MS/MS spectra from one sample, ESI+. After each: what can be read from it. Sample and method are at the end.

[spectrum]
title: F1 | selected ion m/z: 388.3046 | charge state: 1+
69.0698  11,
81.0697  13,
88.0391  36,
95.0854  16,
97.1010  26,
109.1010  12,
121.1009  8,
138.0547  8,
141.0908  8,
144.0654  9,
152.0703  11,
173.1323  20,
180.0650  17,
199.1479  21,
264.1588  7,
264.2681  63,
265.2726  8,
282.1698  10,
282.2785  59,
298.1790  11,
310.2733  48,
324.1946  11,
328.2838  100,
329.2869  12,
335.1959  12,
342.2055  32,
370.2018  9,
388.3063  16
Ion C21H42NO5+, likely [M+H]+ of C21H41NO5; structure open. Elutes at 5.7 min.
Fragment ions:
m/z 388.3063 C21H42NO5+ (precursor)
m/z 328.2838 C19H38NO3+ (loss of C2H4O2)
m/z 310.2733 C19H36NO2+ (loss of C2H6O3)
m/z 282.2785 C18H36NO+ (loss of C3H6O4)
m/z 264.2681 C18H34N+ (loss of C3H8O5)
m/z 199.1479 C15H19+ (loss of C6H23NO5)
m/z 173.1323 C13H17+
m/z 152.0703 C8H10NO2+
m/z 144.0654 C6H10NO3+
m/z 141.0908 C8H13O2+
m/z 138.0547 C7H8NO2+
m/z 121.1009 C9H13+
m/z 109.1010 C8H13+
m/z 97.1010 C7H13+
m/z 95.0854 C7H11+
m/z 88.0391 C3H6NO2+
m/z 81.0697 C6H9+
m/z 69.0698 C5H9+

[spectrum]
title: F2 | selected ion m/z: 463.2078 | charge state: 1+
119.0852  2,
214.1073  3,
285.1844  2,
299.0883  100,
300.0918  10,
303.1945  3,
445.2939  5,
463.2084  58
Tentative composition C26H32NaO6+. Elutes at 5.7 min.
Fragment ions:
m/z 463.2084 C26H32NaO6+ (precursor)
m/z 299.0883 C15H16NaO5+ (loss of C11H16O)

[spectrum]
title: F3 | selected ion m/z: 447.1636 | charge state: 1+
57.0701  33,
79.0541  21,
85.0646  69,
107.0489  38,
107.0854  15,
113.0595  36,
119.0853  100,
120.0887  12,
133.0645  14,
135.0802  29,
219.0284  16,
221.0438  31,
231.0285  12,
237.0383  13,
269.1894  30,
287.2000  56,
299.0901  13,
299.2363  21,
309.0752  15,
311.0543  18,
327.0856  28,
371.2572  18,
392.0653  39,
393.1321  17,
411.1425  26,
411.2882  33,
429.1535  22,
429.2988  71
Reads as metal adduct ion. Elutes at 5.7 min.

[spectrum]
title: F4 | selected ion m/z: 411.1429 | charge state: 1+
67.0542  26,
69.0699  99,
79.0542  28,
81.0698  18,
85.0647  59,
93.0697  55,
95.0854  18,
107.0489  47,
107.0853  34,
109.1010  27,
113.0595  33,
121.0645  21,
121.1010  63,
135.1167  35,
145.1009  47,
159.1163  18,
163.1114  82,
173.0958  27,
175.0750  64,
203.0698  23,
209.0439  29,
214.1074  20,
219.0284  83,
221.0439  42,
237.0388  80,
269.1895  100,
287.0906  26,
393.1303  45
Composition C23H23O7+; not identified further. Elutes at 5.7 min.
Fragment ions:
m/z 287.0906 C16H15O5+ (loss of C7H8O2)
m/z 237.0388 C11H9O6+ (loss of C12H14O)
m/z 221.0439 C11H9O5+ (loss of C12H14O2)
m/z 219.0284 C11H7O5+ (loss of C12H16O2)
m/z 209.0439 C10H9O5+
m/z 203.0698 C12H11O3+
m/z 175.0750 C11H11O2+
m/z 173.0958 C12H13O+
m/z 163.1114 C11H15O+
m/z 159.1163 C12H15+
m/z 145.1009 C11H13+
m/z 135.1167 C10H15+
m/z 121.1010 C9H13+
m/z 121.0645 C8H9O+
m/z 113.0595 C6H9O2+
m/z 109.1010 C8H13+
m/z 107.0853 C8H11+
m/z 107.0489 C7H7O+
m/z 95.0854 C7H11+
m/z 93.0697 C7H9+
m/z 85.0647 C5H9O+
m/z 81.0698 C6H9+
m/z 79.0542 C6H7+
m/z 69.0699 C5H9+
m/z 67.0542 C5H7+

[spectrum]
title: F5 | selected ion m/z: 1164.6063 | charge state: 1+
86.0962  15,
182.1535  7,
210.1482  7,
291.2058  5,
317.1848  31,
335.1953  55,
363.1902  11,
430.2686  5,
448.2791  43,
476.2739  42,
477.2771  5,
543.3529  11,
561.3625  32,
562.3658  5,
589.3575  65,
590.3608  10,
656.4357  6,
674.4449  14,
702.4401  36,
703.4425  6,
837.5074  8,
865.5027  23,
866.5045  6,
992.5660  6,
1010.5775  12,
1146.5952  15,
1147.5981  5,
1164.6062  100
Precursor loses H2O to 1146.5952. Fragments with one fitting formula: 86.0962 C5H12N+. Commonly read as 86.0962 (leucine or isoleucine immonium), though other structures fit. No formula scored well. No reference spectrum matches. Elutes at 5.7 min.

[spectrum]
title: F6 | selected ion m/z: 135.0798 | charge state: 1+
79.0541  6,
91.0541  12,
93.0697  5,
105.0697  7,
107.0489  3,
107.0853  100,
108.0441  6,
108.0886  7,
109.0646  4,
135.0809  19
Ion C9H11O+, likely [M+H]+ of C9H10O; structure open. Class: Benzene and substituted derivatives. Elutes at 5.7 min.
Fragment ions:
m/z 135.0809 C9H11O+ (precursor)
m/z 109.0646 C7H9O+ (loss of C2H2)
m/z 107.0853 C8H11+ (loss of CO)
m/z 105.0697 C8H9+ (loss of CH2O)
m/z 93.0697 C7H9+ (loss of C2H2O)
m/z 91.0541 C7H7+ (loss of C2H4O)
m/z 79.0541 C6H7+ (loss of C3H4O)
Chance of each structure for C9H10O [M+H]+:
0.15 3,4-Dimethylbenzaldehyde, Cc1ccc(C=O)cc1C
0.07 2,4-Dimethylbenzaldehyde, Cc1ccc(C=O)c(C)c1
0.04 3,5-Dimethylbenzaldehyde, Cc1cc(C)cc(C=O)c1
0.74 not listed

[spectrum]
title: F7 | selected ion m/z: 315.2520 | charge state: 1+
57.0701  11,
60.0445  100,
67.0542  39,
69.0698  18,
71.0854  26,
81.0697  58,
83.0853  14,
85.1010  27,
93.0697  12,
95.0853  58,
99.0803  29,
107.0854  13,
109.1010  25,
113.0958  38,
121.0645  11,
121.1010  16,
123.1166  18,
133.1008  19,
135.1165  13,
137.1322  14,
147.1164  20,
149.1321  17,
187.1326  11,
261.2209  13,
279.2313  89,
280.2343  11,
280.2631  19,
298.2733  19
Composition C18H35O4+; not identified further. Elutes at 5.7 min.
Fragment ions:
m/z 279.2313 C18H31O2+ (loss of 2 H2O)
m/z 261.2209 C18H29O+ (loss of 3 H2O)
m/z 187.1326 C10H19O3+ (loss of C8H16O)
m/z 149.1321 C11H17+ (loss of C7H18O4)
m/z 147.1164 C11H15+ (loss of C7H20O4)
m/z 137.1322 C10H17+ (loss of C8H18O4)
m/z 135.1165 C10H15+ (loss of C8H20O4)
m/z 133.1008 C10H13+ (loss of C8H22O4)
m/z 123.1166 C9H15+ (loss of C9H20O4)
m/z 121.1010 C9H13+ (loss of C9H22O4)
m/z 121.0645 C8H9O+ (loss of C10H26O3)
m/z 113.0958 C7H13O+
m/z 109.1010 C8H13+
m/z 107.0854 C8H11+
m/z 99.0803 C6H11O+
m/z 95.0853 C7H11+
m/z 93.0697 C7H9+
m/z 85.1010 C6H13+
m/z 83.0853 C6H11+
m/z 81.0697 C6H9+
m/z 71.0854 C5H11+
m/z 69.0698 C5H9+
m/z 67.0542 C5H7+
m/z 57.0701 C4H9+

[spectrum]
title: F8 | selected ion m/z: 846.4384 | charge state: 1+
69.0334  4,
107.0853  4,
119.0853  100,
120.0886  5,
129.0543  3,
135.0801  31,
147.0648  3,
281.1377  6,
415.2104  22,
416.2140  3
[2M+NH4]+ of C24H30O6; a weak lead is Dimethyldibenzylidene sorbitol, Cc1ccc(C2OC3COC(c4ccc(C)c(C)c4)OC3C(C(O)CO)O2)cc1C or something close to it. This ion alone may not settle the call. Elutes at 5.8 min.
Fragment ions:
m/z 415.2104 C24H31O6+
m/z 281.1377 C15H21O5+
m/z 135.0801 C9H11O+
m/z 119.0853 C9H11+

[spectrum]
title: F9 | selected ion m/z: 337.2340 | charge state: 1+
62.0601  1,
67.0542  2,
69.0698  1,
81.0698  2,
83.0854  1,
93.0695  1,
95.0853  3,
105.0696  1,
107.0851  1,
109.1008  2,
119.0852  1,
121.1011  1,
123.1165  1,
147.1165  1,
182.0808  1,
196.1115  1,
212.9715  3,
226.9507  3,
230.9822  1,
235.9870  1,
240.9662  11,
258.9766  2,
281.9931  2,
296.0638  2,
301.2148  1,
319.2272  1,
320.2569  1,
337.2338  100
Tentative composition C18H34NaO4+. Elutes at 5.8 min.

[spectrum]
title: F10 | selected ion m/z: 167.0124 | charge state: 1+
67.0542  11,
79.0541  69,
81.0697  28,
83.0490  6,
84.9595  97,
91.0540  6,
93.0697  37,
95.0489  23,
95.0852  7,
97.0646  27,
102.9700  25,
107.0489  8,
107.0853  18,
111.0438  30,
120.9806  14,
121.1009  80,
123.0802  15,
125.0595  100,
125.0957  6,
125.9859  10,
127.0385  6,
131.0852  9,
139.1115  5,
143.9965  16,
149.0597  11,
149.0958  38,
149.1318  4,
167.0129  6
Likely calcium adduct ion: CaC5H7N2O2+. A better scan would help confirm this. Elutes at 5.8 min.

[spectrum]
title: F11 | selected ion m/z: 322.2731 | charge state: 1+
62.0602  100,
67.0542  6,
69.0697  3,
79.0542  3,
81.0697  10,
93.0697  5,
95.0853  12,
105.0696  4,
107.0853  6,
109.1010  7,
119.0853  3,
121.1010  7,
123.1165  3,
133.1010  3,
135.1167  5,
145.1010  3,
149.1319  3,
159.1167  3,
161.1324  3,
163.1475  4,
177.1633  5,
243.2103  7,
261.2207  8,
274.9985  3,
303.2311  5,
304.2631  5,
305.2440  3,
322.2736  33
A weak lead: NAE 18:3, C20H35NO2, [M+H]+. Elutes at 5.8 min.
Fragment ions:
m/z 322.2736 C20H36NO2+ (precursor)
m/z 304.2631 C20H34NO+ (loss of H2O)
m/z 261.2207 C18H29O+ (loss of C2H7NO)
m/z 243.2103 C18H27+ (loss of C2H9NO2)
m/z 177.1633 C13H21+ (loss of C7H15NO2)
m/z 163.1475 C12H19+ (loss of C8H17NO2)
m/z 135.1167 C10H15+ (loss of C10H21NO2)
m/z 121.1010 C9H13+
m/z 109.1010 C8H13+
m/z 107.0853 C8H11+
m/z 95.0853 C7H11+
m/z 93.0697 C7H9+
m/z 81.0697 C6H9+
m/z 67.0542 C5H7+
m/z 62.0602 C2H8NO+

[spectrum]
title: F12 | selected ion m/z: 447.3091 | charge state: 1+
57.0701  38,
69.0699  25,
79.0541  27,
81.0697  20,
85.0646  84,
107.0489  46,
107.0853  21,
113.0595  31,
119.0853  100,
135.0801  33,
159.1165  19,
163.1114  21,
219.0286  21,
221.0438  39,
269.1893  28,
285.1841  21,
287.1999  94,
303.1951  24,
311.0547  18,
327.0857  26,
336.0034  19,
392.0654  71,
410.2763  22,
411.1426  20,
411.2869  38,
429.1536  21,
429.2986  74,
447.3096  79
Composition C27H43O5+; not identified further. A better scan would help confirm this. Elutes at 5.8 min.
Fragment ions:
m/z 447.3096 C27H43O5+ (precursor)
m/z 429.2986 C27H41O4+ (loss of H2O)
m/z 303.1951 C19H27O3+ (loss of C8H16O2)
m/z 287.1999 C19H27O2+ (loss of C8H16O3)
m/z 285.1841 C19H25O2+ (loss of C8H18O3)
m/z 269.1893 C19H25O+ (loss of C8H18O4)
m/z 221.0438 C11H9O5+
m/z 163.1114 C11H15O+
m/z 159.1165 C12H15+
m/z 135.0801 C9H11O+
m/z 119.0853 C9H11+
m/z 113.0595 C6H9O2+
m/z 107.0853 C8H11+
m/z 107.0489 C7H7O+
m/z 85.0646 C5H9O+
m/z 81.0697 C6H9+
m/z 79.0541 C6H7+
m/z 69.0699 C5H9+
m/z 57.0701 C4H9+

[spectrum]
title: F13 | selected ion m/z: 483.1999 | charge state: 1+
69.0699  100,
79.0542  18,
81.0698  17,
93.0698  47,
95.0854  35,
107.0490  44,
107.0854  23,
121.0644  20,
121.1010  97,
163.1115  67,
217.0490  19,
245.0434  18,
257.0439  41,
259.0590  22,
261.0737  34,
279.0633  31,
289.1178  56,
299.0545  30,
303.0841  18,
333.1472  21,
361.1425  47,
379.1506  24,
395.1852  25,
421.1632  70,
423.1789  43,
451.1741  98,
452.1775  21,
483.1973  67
Precursor loses CH4O to 451.1741, C2H4O2 to 423.1789. Fragments with one fitting formula: 163.1115 C11H15O+, 121.1010 C9H13+, 121.0644 C8H9O+, 107.0854 C8H11+, 107.0490 C7H7O+, 95.0854 C7H11+, 93.0698 C7H9+, 81.0698 C6H9+, 79.0542 C6H7+, 69.0699 C5H9+. No formula scored well. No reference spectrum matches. Elutes at 5.8 min.

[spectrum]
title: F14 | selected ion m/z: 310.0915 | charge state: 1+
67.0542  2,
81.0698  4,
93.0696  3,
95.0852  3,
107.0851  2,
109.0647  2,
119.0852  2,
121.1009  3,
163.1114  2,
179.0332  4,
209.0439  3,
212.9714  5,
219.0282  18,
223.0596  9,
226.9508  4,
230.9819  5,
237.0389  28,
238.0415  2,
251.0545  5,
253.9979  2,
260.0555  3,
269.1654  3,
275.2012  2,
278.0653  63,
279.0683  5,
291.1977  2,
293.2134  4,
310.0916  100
Precursor loses CH4O to 278.0653, C3H9NO2 to 219.0282. Formula candidates: C14H16NO7+ (69% of fragment height). Under C14H16NO7+: fragments: 278.0653 C13H12NO6+, 260.0555 C13H10NO5+, 251.0545 C12H11O6+, 237.0389 C11H9O6+, 223.0596 C11H11O5+, 219.0282 C11H7O5+, 209.0439 C10H9O5+, 179.0332 C9H7O4+, 121.1009 C9H13+, 95.0852 C7H11+, 93.0696 C7H9+, 81.0698 C6H9+. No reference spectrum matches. Elutes at 5.8 min.

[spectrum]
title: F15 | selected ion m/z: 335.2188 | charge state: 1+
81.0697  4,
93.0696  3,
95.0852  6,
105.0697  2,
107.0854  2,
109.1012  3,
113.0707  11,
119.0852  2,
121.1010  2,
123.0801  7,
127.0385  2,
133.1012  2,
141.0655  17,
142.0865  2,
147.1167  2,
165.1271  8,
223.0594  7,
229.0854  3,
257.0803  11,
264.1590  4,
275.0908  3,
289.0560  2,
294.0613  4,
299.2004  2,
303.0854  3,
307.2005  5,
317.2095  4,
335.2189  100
Composition C18H32NaO4+; not identified further. A better scan would help confirm this. Elutes at 5.8 min.

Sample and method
Species: Alternaria
Acquired on: Q Exactive
Extract: ethyl acetate
Time: 3 weeks
Method: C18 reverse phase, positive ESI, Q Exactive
Material: fungal culture extract
Data set: Chemical and Genetic Fungal Diversity
